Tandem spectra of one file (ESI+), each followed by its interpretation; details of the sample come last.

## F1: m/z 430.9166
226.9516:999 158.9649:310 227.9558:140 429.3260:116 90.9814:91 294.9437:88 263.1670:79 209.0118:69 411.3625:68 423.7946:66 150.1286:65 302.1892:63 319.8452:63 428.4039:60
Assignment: Likely inorganic or metal-containing ion. Estimated probability 0.80. Eluted at 869 s.

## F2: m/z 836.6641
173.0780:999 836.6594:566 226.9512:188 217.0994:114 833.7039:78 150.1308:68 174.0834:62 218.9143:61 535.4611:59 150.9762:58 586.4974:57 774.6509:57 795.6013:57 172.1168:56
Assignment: A weak lead: HexCer 41:1;O3, C47H91NO9, [M+Na]+. Another ion of the same compound would help confirm this. Estimated probability 0.51. Eluted at 809 s.

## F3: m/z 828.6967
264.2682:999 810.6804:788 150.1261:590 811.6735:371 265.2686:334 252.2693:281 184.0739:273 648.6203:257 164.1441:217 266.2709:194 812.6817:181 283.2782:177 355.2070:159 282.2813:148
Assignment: Precursor loses H2O to 810.6804. Ion formula C48H94NO9+; adduct and structure open. Likely class: Sphingolipids. Estimated probability 0.90. Eluted at 815 s.
Chance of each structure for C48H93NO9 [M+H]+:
CCCCCCCCCCCCCC=CC(O)C(COC1OC(CO)C(O)C(O)C1O)NC(=O)OCCCCCCCCCCCCCCCCCCCCCCC (0.08)
something else (0.92)

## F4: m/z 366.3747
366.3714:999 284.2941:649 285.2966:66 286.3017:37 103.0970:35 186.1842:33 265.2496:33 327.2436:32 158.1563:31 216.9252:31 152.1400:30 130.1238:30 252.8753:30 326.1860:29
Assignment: Likely formula C24H47NO ([M+H]+, ion C24H48NO+). Estimated probability 0.81. Eluted at 822 s.

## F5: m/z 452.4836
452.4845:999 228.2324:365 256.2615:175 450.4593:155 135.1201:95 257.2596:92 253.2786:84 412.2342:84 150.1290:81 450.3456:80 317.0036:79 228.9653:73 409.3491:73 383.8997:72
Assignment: Best ion formula, uncertain: C30H62NO+. Eluted at 834 s.

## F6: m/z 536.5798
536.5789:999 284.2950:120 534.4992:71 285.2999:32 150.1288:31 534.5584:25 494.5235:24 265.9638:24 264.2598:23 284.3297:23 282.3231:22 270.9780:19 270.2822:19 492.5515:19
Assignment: Best ion formula, uncertain: C36H74NO+. A better scan would help confirm this. Eluted at 852 s.

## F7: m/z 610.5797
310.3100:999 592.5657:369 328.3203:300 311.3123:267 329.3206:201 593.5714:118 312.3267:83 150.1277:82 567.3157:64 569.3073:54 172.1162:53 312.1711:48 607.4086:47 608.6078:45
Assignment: Precursor loses H2O to 592.5657. Likely formula C38H75NO4 ([M+H]+, ion C38H76NO4+). Estimated probability 0.94. Eluted at 855 s.

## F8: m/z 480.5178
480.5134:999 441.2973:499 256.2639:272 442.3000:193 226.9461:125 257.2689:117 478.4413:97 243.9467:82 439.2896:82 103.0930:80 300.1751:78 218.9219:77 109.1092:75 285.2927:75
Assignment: Best ion formula, uncertain: C32H66NO+. A better scan would help confirm this. Eluted at 811 s.

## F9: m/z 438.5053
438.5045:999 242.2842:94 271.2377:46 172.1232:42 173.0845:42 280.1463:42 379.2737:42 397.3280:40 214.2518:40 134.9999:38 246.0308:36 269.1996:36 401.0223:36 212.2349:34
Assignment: Best ion formula, uncertain: C30H64N+. Eluted at 860 s.

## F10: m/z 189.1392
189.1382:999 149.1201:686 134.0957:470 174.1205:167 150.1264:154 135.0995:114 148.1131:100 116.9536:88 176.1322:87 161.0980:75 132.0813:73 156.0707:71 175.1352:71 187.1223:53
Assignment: Ion formula C12H17N2+; adduct and structure open. A better scan would help confirm this. Estimated probability 0.97. Eluted at 812 s.

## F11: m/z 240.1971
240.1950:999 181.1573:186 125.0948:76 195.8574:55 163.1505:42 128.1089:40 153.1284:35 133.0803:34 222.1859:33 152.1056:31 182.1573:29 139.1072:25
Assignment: Precursor loses H2O to 222.1859. Best ion formula, uncertain: C14H26NO2+. Estimated probability 0.77. Eluted at 819 s.

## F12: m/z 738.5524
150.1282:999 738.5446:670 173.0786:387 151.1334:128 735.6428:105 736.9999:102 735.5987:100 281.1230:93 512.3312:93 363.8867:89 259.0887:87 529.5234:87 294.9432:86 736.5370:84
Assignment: Best ion formula, uncertain: C40H78NNaO7P+. Another ion of the same compound would help confirm this. Estimated probability 0.71. Eluted at 832 s.

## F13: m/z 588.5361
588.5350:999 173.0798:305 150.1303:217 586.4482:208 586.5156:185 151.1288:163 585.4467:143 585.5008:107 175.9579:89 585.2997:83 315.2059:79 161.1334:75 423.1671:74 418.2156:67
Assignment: Ion formula C36H71NNaO3+; adduct and structure open. Another ion of the same compound would help confirm this. Eluted at 826 s.

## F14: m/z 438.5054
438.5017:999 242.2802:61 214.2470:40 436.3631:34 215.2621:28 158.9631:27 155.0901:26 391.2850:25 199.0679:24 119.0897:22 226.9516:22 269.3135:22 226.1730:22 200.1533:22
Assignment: Best ion formula, uncertain: C30H64N+. A better scan would help confirm this. Eluted at 866 s.

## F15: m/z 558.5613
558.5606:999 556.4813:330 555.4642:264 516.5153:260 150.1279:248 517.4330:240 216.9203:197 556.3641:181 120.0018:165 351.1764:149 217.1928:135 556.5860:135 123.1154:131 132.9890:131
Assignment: Precursor loses C3H6 to 516.5153. Best ion formula, uncertain: C36H73NNaO+. Another ion of the same compound would help confirm this. Much of the strong signal is not assigned to this ion. Eluted at 853 s.

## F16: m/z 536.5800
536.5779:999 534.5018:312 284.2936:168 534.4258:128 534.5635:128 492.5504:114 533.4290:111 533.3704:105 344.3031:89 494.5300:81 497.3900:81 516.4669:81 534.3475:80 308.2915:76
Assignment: Precursor loses C3H6 to 494.5300. Best ion formula, uncertain: C36H74NO+. A better scan would help confirm this. Eluted at 845 s.

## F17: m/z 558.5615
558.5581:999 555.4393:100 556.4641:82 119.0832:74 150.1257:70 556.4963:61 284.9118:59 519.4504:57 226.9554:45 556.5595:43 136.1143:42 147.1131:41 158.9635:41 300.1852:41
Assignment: Best ion formula, uncertain: C36H73NNaO+. Another ion of the same compound would help confirm this. Eluted at 866 s.

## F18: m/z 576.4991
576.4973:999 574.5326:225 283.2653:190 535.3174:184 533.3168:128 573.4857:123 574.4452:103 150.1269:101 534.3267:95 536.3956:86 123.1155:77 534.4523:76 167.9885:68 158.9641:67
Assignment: Precursor loses C3H6 to 534.4523. Best ion formula, uncertain: C34H67NNaO4+. Another ion of the same compound would help confirm this. Eluted at 842 s.

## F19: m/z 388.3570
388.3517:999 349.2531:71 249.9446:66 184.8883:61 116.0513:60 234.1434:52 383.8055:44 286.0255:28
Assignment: Ion formula C24H47NNaO+; adduct and structure open. Another ion of the same compound would help confirm this. Eluted at 823 s.

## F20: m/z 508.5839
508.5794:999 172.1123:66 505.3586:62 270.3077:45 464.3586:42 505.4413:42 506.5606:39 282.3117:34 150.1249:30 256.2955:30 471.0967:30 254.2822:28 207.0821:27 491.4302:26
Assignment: Best ion formula, uncertain: C35H74N+. Eluted at 808 s.

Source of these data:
Organism: Streptococcus parasanguinis
MS platform: maXis
Sample metadata: material: biofilm extract
Data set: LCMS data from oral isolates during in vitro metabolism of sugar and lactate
Keywords: oral bacteria
Repository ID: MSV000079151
